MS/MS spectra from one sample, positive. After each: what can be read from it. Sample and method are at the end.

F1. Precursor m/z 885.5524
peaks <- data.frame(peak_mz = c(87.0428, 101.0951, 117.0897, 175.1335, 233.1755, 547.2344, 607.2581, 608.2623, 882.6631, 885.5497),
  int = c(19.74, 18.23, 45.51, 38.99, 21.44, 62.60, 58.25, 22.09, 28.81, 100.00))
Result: C55H73N4O6+; most likely C55H72N4O6 as [M+H]+. No structure assigned. Class: Tetrapyrroles and derivatives. (p = 0.72). Retention 9.4 min.
Assigned peaks: 101.0951 = C6H13O+ | 175.1335 = C9H19O3+ | 547.2344 = C33H31N4O4+ | 885.5497 = C55H73N4O6+ precursor
Possible structures for C55H72N4O6 [M+H]+ (probability): C=CC1=C(C)C2=NC1=CC1=NC(=C(CC)C1=CO)C=c1[nH]c3c(c1C)C(=O)C(C(=O)OC)C=3C1=NC(=C2)C(C)C1CCC(=O)OCC=C(C)CCCC(C)CCCC(C)CCCC(C)C 16% | C=CC1=C(C)C2=NC1=CC1=NC(=CC3=NC4=C(C5=NC(=C2)C(C)C5CCC(=O)OCC=C(C)CCCC(C)CCCC(C)CCCC(C)C)C(O)(C(=O)OC)C(=O)C4=C3C)C(CC)=C1C 7% | C=CC1=C2C=C3N=C(C=c4[nH]c5c(c4C)C(=O)C(C(=O)OC)C=5C4=NC(=CC(=N2)C1=CO)C(C)C4CCC(=O)OCC=C(C)CCCC(C)CCCC(C)CCCC(C)C)C(CC)=C3C 3% | other 74%

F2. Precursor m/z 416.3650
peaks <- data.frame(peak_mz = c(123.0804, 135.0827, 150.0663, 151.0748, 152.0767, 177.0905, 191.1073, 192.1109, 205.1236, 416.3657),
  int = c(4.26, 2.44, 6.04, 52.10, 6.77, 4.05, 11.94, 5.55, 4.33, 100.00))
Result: Low-mass fragments fit 123.0804 C8H11O+. Ranked ion formulas (unconfirmed): C24H51NO2P+ (53% of fragment height). Retention 9.4 min.

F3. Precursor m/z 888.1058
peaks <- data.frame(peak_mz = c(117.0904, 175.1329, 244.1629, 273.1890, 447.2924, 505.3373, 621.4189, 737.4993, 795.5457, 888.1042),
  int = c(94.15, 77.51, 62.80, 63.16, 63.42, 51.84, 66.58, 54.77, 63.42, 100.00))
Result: No annotation. Retention 9.4 min.

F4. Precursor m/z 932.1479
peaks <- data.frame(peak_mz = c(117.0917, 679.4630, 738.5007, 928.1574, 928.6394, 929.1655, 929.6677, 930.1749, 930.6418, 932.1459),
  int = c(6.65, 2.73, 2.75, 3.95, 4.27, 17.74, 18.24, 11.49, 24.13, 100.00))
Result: Low-mass fragments fit 117.0917 C6H13O2+. Retention 9.5 min.

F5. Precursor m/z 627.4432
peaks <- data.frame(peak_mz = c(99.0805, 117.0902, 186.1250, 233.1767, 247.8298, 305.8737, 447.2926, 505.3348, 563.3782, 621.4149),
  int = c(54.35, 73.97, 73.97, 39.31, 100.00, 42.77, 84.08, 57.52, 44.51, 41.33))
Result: Low-mass fragments fit 99.0805 C6H11O+. Retention 9.5 min.

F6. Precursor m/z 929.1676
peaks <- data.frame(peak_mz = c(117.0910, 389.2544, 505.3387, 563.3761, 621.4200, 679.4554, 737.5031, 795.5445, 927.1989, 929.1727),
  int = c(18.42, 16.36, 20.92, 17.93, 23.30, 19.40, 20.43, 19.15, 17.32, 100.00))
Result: Low-mass fragments fit 117.0910 C6H13O2+. Retention 9.5 min.

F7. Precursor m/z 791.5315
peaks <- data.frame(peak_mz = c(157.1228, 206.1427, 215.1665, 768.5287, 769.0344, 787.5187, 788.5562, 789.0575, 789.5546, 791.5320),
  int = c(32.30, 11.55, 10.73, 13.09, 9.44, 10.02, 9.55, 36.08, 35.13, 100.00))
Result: Low-mass fragments fit 157.1228 C9H17O2+. Retention 9.4 min.

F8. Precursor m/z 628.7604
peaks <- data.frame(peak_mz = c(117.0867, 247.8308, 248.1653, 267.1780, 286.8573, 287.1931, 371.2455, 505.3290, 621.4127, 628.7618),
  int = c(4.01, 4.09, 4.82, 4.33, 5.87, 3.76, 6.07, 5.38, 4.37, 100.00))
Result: Reads as inorganic or metal-containing ion. This scan alone may not settle the call. (p = 0.76). Retention 9.5 min.

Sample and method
Organism: Homo sapiens
Instrument: maXis
This injection: material: feces
Title: Danone fermentation study
